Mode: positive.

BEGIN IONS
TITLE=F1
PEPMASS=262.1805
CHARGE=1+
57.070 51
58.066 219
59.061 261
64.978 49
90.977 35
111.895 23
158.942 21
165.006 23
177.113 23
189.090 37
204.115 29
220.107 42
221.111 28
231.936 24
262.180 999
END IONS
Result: The ion is C16H24NO2+. A better scan would help confirm this. Retention time: 7.5 min.

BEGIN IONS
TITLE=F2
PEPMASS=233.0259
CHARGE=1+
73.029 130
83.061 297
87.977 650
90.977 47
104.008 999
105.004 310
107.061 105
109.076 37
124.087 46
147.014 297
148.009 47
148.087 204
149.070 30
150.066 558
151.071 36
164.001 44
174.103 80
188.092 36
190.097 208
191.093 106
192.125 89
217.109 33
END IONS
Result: By mass alone: 73.029 C3H5O2+. Formula: undetermined. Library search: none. Retention time: 7.5 min.

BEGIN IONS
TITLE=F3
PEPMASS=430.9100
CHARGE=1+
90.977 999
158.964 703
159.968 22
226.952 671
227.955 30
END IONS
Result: Reads as inorganic or metal-containing ion. (p = 0.80). Retention time: 7.7 min.

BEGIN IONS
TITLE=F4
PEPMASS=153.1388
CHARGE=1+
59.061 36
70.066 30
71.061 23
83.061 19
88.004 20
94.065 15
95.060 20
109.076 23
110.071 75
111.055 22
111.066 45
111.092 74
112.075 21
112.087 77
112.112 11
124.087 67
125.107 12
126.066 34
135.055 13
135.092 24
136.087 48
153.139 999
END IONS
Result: The ion is C9H17N2+. A better scan would help confirm this. Retention time: 7.7 min.

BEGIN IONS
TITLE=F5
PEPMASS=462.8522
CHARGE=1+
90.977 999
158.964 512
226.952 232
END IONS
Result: Likely salt cluster ion: C4H8O10Cl2Na6K+. (p = 0.87). Retention time: 7.6 min.

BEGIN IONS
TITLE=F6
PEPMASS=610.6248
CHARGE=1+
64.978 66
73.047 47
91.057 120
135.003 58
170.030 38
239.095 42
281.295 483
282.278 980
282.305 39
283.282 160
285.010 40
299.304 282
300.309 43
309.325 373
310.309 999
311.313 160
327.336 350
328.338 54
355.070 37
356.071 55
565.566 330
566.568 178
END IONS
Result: Losses from the precursor: C2H7N to 565.566. Tentative formulas, best first: C38H80N3O2+, score 0.42. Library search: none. Retention time: 7.6 min.

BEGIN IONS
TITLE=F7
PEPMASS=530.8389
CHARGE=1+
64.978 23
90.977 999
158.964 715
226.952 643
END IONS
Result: Likely salt cluster ion: C5H9O12Cl2Na7K+. (p = 0.85). Retention time: 7.6 min.

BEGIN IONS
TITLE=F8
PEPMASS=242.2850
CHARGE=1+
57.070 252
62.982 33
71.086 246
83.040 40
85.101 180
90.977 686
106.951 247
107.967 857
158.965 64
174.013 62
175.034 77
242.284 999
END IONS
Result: The ion is C16H36N+. Retention time: 7.5 min.

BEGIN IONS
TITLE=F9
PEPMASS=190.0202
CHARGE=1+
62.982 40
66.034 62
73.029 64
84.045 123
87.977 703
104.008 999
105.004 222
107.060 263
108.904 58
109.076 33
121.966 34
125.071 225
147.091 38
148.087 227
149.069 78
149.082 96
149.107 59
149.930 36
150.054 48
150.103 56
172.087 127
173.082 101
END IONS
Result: Formula: undetermined. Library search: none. Retention time: 7.6 min.

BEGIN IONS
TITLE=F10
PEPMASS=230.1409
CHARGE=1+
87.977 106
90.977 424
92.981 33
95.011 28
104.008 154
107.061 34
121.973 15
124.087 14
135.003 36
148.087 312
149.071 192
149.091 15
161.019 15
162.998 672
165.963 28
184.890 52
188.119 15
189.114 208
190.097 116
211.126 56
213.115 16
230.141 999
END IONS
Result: The ion is C12H16N5+. A better scan would help confirm this. Retention time: 7.5 min.

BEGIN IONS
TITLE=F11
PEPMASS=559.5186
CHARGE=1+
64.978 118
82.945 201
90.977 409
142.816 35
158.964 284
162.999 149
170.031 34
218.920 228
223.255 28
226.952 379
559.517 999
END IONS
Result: Reads as inorganic or metal-containing ion. (p = 0.80). Retention time: 7.7 min.

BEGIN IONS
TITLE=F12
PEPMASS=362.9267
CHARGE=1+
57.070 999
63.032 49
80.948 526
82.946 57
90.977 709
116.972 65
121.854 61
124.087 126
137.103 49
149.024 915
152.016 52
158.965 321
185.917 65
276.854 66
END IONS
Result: Likely salt cluster ion: C5H5O10Na6+. A better scan would help confirm this. (p = 0.92). Retention time: 7.7 min.

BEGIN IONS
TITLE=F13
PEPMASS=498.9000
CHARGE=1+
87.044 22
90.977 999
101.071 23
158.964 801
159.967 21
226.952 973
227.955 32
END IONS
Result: Likely salt cluster ion: C7H3O10F6Na6+. (p = 0.96). Retention time: 7.6 min.

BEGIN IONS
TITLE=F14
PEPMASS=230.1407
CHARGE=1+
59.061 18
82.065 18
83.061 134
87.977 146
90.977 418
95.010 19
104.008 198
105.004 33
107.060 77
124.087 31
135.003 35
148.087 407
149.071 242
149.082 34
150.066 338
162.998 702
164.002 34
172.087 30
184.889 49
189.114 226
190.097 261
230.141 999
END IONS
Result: Best ion formula, uncertain: C12H16N5+. A better scan would help confirm this. Much of the strong signal is not assigned to this ion. Retention time: 7.6 min.

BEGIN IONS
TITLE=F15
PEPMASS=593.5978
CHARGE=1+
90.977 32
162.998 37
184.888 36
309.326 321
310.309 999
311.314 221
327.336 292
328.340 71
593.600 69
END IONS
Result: [M+H]+ of C38H76N2O2; a weak lead is CCCCCCCCCCCCCCCCCC(=O)NCCNC(=O)CCCCCCCCCCCCCCCCC or something close to it. A better scan would help confirm this. (p = 0.59). Retention time: 7.5 min.
Peaks:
- m/z 309.326 C20H41N2+
- m/z 310.309 C20H40NO+
- m/z 327.336 C20H43N2O+
- m/z 593.600 C38H77N2O2+ precursor
Possible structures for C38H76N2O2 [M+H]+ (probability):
- CCCCCCCCCCCCCCCCCC(=O)NCCNC(=O)CCCCCCCCCCCCCCCCC: 0.59
- none of these: 0.41

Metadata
Mass spectrometer: Q Exactive
Run type: blank
Data set: ONR RatStudy
